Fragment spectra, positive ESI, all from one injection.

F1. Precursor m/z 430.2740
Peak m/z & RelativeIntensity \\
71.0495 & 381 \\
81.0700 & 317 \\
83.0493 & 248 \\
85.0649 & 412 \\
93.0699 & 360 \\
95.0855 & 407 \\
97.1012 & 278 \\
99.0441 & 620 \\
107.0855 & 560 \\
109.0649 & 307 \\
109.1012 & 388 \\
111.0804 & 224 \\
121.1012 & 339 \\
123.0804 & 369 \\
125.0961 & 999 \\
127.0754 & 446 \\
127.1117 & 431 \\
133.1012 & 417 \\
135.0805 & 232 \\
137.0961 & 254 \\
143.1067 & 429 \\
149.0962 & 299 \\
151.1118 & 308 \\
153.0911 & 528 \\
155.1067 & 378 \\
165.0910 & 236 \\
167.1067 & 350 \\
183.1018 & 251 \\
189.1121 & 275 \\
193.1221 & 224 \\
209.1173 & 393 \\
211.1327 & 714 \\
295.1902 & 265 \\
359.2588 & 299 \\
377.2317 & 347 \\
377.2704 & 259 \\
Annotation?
Fragments with one fitting formula: 133.1012 C10H13+, 109.1012 C8H13+, 107.0855 C8H11+, 97.1012 C7H13+, 95.0855 C7H11+, 93.0699 C7H9+, 81.0700 C6H9+, 71.0495 C4H7O+. Observed at 2.9 min.

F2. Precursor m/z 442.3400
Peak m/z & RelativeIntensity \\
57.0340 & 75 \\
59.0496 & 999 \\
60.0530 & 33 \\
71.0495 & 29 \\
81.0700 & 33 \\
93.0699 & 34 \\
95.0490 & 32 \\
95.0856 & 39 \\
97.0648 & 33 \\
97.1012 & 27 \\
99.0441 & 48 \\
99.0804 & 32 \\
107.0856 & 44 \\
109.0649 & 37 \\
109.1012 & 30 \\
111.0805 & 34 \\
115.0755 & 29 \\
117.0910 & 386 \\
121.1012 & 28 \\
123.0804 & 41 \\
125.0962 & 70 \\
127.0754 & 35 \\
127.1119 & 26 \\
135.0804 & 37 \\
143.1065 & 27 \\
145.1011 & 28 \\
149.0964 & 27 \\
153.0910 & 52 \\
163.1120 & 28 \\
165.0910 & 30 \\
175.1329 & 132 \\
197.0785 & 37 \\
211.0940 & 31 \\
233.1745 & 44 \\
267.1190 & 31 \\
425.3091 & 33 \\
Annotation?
Tentatively PPG (7), CC(O)COC(C)COC(C)COC(C)COC(C)COC(C)COC(C)CO (C21H44O8, [M+NH4]+). Likely class: Organooxygen compounds. Observed at 2.9 min.
Structure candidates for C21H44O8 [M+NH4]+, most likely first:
  70% PPG (7), CC(O)COC(C)COC(C)COC(C)COC(C)COC(C)COC(C)CO
  5% CC(O)COCC(C)OCC(C)OCC(C)OCC(C)OCC(C)OCC(C)O
  25% other
Annotated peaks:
  57.0340 C3H5O+
  59.0496 C3H7O+
  99.0441 C5H7O2+
  107.0856 C8H11+
  117.0910 C6H13O2+
  123.0804 C8H11O+
  125.0962 C8H13O+
  153.0910 C9H13O2+
  175.1329 C9H19O3+
  233.1745 C12H25O4+

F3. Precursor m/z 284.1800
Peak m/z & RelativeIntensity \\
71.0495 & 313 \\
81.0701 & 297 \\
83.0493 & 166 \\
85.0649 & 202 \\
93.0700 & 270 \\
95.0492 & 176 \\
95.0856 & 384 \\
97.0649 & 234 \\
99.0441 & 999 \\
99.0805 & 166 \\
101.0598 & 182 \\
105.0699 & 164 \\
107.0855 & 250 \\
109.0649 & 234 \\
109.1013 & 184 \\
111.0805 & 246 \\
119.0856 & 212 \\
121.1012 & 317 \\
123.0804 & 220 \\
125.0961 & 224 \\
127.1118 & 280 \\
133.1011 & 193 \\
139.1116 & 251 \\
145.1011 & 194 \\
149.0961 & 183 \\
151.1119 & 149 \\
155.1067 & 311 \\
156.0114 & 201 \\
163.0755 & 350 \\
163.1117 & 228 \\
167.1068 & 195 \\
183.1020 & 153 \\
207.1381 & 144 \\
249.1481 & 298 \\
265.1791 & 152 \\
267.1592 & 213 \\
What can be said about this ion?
Tentative composition C12H27O7+. The selected precursor is its M+1 isotope peak. Observed at 2.9 min.

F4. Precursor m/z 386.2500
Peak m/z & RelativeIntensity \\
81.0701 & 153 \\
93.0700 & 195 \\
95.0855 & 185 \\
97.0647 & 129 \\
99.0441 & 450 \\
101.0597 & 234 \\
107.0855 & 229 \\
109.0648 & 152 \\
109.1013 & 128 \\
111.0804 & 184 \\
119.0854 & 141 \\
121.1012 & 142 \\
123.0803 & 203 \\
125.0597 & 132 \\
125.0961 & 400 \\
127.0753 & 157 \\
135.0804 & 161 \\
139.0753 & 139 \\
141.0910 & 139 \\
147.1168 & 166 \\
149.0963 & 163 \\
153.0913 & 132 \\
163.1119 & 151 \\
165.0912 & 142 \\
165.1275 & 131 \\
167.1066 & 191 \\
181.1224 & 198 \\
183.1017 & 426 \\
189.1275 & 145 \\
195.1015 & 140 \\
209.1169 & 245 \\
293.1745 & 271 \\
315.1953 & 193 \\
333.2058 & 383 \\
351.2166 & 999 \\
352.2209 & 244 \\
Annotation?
Fragments with one fitting formula: 147.1168 C11H15+, 119.0854 C9H11+, 109.1013 C8H13+, 107.0855 C8H11+, 95.0855 C7H11+, 93.0700 C7H9+, 81.0701 C6H9+. Observed at 2.9 min.

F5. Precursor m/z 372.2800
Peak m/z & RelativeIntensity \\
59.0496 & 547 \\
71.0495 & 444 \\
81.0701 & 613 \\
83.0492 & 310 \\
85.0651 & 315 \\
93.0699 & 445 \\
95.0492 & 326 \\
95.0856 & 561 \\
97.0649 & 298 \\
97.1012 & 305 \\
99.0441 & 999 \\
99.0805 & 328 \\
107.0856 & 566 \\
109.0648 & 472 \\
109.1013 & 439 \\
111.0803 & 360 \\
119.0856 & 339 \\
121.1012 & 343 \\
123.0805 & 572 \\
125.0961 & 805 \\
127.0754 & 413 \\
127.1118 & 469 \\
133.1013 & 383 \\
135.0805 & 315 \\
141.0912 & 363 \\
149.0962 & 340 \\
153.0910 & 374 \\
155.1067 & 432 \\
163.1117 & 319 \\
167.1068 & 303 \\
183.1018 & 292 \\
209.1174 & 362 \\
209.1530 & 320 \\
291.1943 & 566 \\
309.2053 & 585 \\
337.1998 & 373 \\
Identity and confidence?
Fragments with one fitting formula: 133.1013 C10H13+, 119.0856 C9H11+, 109.1013 C8H13+, 107.0856 C8H11+, 97.1012 C7H13+, 95.0856 C7H11+, 93.0699 C7H9+, 81.0701 C6H9+, 71.0495 C4H7O+, 59.0496 C3H7O+. Observed at 2.9 min.

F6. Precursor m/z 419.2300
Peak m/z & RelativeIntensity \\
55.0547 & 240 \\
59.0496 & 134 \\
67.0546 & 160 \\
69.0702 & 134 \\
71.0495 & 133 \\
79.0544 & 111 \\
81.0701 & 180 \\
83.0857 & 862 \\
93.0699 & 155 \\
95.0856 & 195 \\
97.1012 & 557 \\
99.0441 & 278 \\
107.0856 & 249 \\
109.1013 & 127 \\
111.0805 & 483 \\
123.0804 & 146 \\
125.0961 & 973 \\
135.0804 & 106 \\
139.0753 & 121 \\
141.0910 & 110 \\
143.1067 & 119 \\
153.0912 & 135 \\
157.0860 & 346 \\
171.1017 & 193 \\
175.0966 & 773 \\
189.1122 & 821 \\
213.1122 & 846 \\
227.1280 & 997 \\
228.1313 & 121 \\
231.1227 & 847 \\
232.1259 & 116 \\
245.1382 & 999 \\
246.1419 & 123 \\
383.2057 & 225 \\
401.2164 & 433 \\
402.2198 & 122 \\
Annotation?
Tentative composition C20H35O9+. Observed at 2.9 min.
Annotated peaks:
  55.0547 C4H7+
  59.0496 C3H7O+
  67.0546 C5H7+
  69.0702 C5H9+
  71.0495 C4H7O+
  79.0544 C6H7+
  81.0701 C6H9+
  83.0857 C6H11+
  93.0699 C7H9+
  95.0856 C7H11+
  97.1012 C7H13+
  99.0441 C5H7O2+
  107.0856 C8H11+
  109.1013 C8H13+
  111.0805 C7H11O+
  123.0804 C8H11O+
  125.0961 C8H13O+
  135.0804 C9H11O+
  139.0753 C8H11O2+
  141.0910 C8H13O2+
  143.1067 C8H15O2+
  153.0912 C9H13O2+
  157.0860 C8H13O3+
  171.1017 C9H15O3+
  175.0966 C8H15O4+
  189.1122 C9H17O4+
  213.1122 C11H17O4+
  227.1280 C12H19O4+
  231.1227 C11H19O5+
  245.1382 C12H21O5+
  383.2057 C20H31O7+ loss of 2 H2O
  401.2164 C20H33O8+ loss of H2O

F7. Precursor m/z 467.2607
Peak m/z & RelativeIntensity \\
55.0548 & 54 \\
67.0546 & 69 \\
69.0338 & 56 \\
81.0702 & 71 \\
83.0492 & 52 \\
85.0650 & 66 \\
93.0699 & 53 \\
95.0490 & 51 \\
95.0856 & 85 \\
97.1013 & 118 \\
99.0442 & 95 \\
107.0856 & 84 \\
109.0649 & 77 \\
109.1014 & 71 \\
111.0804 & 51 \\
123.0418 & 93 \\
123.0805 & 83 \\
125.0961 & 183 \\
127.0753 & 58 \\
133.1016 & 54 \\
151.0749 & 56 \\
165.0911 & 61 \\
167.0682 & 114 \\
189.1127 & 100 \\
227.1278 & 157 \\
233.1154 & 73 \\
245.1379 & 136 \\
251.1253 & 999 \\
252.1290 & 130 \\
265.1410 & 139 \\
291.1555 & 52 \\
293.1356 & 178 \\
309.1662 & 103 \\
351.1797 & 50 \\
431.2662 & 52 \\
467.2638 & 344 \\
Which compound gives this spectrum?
Tentative composition C23H40NaO8+. This spectrum alone may not be enough to confirm it. Observed at 2.9 min.
Annotated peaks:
  55.0548 C4H7+
  67.0546 C5H7+
  69.0338 C4H5O+
  81.0702 C6H9+
  83.0492 C5H7O+
  85.0650 C5H9O+
  93.0699 C7H9+
  95.0490 C6H7O+
  95.0856 C7H11+
  97.1013 C7H13+
  99.0442 C5H7O2+
  107.0856 C8H11+
  109.0649 C7H9O+
  109.1014 C8H13+
  111.0804 C7H11O+
  123.0418 C5H8NaO2+
  123.0805 C8H11O+
  125.0961 C8H13O+
  127.0753 C7H11O2+
  133.1016 C10H13+
  151.0749 C9H11O2+
  165.0911 C10H13O2+
  167.0682 C7H12NaO3+
  189.1127 C9H17O4+
  227.1278 C12H19O4+
  233.1154 C12H18NaO3+
  245.1379 C12H21O5+
  251.1253 C12H20NaO4+
  265.1410 C13H22NaO4+
  291.1555 C15H24NaO4+
  293.1356 C14H22NaO5+
  309.1662 C15H26NaO5+
  351.1797 C17H28NaO6+
  431.2662 C22H39O8+ loss of CHNa
  467.2638 C23H40NaO8+ (precursor)

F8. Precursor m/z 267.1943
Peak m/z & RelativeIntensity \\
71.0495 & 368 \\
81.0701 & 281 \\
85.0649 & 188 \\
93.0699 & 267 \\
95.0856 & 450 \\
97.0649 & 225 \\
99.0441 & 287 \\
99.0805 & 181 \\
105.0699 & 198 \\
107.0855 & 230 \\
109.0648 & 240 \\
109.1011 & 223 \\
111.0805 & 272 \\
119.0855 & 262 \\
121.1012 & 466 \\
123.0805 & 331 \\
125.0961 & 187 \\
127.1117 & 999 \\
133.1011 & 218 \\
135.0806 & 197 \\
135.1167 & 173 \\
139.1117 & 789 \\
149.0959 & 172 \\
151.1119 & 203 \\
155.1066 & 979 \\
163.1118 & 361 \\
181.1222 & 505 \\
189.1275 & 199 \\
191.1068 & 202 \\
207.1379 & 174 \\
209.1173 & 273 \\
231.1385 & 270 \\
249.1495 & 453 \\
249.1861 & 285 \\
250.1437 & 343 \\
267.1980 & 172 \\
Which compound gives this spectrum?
C16H27O3+; most likely C16H26O3 as [M+H]+. No structure assigned. Observed at 2.9 min.
Annotated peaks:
  71.0495 C4H7O+
  81.0701 C6H9+
  85.0649 C5H9O+
  93.0699 C7H9+
  95.0856 C7H11+
  97.0649 C6H9O+
  99.0441 C5H7O2+
  99.0805 C6H11O+
  105.0699 C8H9+
  107.0855 C8H11+
  109.0648 C7H9O+
  109.1011 C8H13+
  111.0805 C7H11O+
  119.0855 C9H11+
  123.0805 C8H11O+
  125.0961 C8H13O+
  127.1117 C8H15O+
  133.1011 C10H13+
  135.0806 C9H11O+
  135.1167 C10H15+
  139.1117 C9H15O+
  149.0959 C10H13O+
  151.1119 C10H15O+
  155.1066 C9H15O2+
  163.1118 C11H15O+
  181.1222 C11H17O2+ loss of C5H10O
  189.1275 C13H17O+ loss of C3H10O2
  207.1379 C13H19O2+ loss of C3H8O
  209.1173 C12H17O3+ loss of C4H10
  249.1861 C16H25O2+ loss of H2O
  267.1980 C16H27O3+ (precursor)

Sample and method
Organism: Homo sapiens
MS platform: Q Exactive
Study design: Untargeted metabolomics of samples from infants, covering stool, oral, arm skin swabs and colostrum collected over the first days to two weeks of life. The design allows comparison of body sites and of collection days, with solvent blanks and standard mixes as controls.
Extract: ethanol-water (9:1)
Time: day 7
Method: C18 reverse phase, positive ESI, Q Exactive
Material: oral cavity swab
